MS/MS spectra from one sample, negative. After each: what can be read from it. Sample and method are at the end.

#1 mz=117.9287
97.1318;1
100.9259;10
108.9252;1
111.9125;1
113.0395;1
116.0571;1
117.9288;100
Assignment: Likely inorganic or metal-containing ion. RT = 166 s

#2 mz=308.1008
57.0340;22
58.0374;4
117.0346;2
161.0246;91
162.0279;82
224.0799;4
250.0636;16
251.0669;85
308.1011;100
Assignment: Composition C19H15O4-; not identified further. The selected precursor is its M+1 isotope peak. RT = 180 s

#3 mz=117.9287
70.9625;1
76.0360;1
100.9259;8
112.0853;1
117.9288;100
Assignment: Likely inorganic or metal-containing ion. RT = 180 s

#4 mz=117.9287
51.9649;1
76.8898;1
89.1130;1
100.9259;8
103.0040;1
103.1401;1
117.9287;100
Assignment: Likely inorganic or metal-containing ion. RT = 187 s

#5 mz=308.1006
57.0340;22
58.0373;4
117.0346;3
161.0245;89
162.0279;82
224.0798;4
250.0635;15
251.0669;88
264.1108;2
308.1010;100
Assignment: Composition C19H15O4-; not identified further. The selected precursor is its M+1 isotope peak. RT = 195 s

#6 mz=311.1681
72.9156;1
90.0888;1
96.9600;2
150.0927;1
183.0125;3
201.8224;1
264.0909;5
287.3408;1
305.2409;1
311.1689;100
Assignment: Composition C17H27O3S-; not identified further. A better scan would help confirm this. RT = 200 s

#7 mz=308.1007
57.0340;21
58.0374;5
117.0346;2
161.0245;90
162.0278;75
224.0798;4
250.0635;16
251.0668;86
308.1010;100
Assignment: Composition C19H15O4-; not identified further. The selected precursor is its M+1 isotope peak. RT = 202 s

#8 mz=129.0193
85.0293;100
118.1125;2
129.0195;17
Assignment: C5H5O4-; most likely C5H6O4 as [M-H]-. No structure assigned. A better scan would help confirm this. RT = 207 s.
Possible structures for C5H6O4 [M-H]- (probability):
  Itaconic acid, C=C(CC(=O)O)C(=O)O: 30%
  Citraconic acid, CC(=CC(=O)O)C(=O)O: 8%
  something else: 62%
Peak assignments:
  85.0293 C4H5O2- (loss of CO2)
  129.0195 C5H5O4- (precursor)

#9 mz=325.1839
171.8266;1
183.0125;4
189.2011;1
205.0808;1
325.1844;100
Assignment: Ion formula probably C18H29O3S-. RT = 207 s.
Possible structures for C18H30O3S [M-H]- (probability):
  Dodecylbenzenesulfonic acid, CCCCCCCCCCCCc1ccc(S(=O)(=O)O)cc1: 30%
  something else: 70%
Peak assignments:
  183.0125 C8H7O3S-
  325.1844 C18H29O3S- (precursor)

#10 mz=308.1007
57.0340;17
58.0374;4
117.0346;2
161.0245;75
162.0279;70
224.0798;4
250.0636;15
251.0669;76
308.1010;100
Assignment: Composition C19H15O4-; not identified further. The selected precursor is its M+1 isotope peak. RT = 210 s

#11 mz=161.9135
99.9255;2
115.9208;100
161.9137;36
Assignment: Likely inorganic or metal-containing ion. RT = 213 s

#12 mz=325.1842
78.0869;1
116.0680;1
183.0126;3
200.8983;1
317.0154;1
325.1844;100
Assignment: Ion formula probably C18H29O3S-. RT = 215 s

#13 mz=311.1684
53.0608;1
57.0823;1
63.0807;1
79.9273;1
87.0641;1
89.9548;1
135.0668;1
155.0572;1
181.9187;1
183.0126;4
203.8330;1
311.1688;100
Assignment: [M-H]- of C17H28O3S; probably C11-LAS, CCCCCCC(CCCC)c1ccc(S(=O)(=O)O)cc1 or a near isomer. RT = 215 s

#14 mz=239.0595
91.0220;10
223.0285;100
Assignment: Formula candidates: C8H15O6S- (score 0.57, explains 54%); C11H12ClN2O2- (score 0.16, explains 51%). The first would be C8H16O6S as [M-H]-. Under C8H15O6S-: assigned ions: 223.0285 C7H11O6S-, 91.0220 C3H7OS-. RT = 216 s

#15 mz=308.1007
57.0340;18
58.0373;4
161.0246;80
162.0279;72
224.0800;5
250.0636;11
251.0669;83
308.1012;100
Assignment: Composition C19H15O4-; not identified further. The selected precursor is its M+1 isotope peak. RT = 217 s

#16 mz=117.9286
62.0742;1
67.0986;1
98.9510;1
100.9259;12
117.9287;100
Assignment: Likely inorganic or metal-containing ion. RT = 218 s

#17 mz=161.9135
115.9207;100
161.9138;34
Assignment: Likely inorganic or metal-containing ion. RT = 220 s

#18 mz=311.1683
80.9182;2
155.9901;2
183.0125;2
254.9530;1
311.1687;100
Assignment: [M-H]- of C17H28O3S; probably C11-LAS, CCCCCCC(CCCC)c1ccc(S(=O)(=O)O)cc1 or a near isomer. RT = 223 s

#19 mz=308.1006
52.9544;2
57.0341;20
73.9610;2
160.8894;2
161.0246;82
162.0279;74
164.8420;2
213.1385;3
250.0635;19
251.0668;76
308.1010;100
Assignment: Composition C19H15O4-; not identified further. The selected precursor is its M+1 isotope peak. RT = 225 s

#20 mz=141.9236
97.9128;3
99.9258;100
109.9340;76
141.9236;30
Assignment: Likely inorganic or metal-containing ion. A better scan would help confirm this. RT = 228 s

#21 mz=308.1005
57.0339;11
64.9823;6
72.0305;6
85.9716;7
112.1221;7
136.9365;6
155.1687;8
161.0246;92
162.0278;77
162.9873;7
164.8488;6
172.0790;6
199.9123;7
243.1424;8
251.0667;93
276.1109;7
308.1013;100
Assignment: Composition C19H15O4-; not identified further. The selected precursor is its M+1 isotope peak. RT = 233 s

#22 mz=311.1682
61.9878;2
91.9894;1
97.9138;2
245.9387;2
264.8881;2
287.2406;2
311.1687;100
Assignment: Ion formula probably C17H27O3S-. A better scan would help confirm this. RT = 238 s

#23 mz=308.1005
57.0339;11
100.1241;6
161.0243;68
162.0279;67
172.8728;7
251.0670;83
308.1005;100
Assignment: Composition C19H15O4-; not identified further. The selected precursor is its M+1 isotope peak. RT = 241 s

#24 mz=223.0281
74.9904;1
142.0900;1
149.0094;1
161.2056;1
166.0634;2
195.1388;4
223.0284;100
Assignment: Ion formula probably C7H11O6S-. A better scan would help confirm this. RT = 245 s

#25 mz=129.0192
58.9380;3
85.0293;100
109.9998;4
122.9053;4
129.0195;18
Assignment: C5H5O4-; most likely C5H6O4 as [M-H]-. No structure assigned. RT = 245 s.
Possible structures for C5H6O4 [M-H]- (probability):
  Itaconic acid, C=C(CC(=O)O)C(=O)O: 30%
  something else: 70%
Peak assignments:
  85.0293 C4H5O2- (loss of CO2)
  129.0195 C5H5O4- (precursor)

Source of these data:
Organism or sample type: Mus musculus
Acquired on: Thermo Exactive Plus Orbitrap
Sample: time: 9 h; method: HILIC, negative mode; treatment: LPS; genotype: wild type; material: bone marrow-derived macrophages; chromatography: HILIC; XBridge BEH Amide (150 x 2.1mm, 2.5um)
Data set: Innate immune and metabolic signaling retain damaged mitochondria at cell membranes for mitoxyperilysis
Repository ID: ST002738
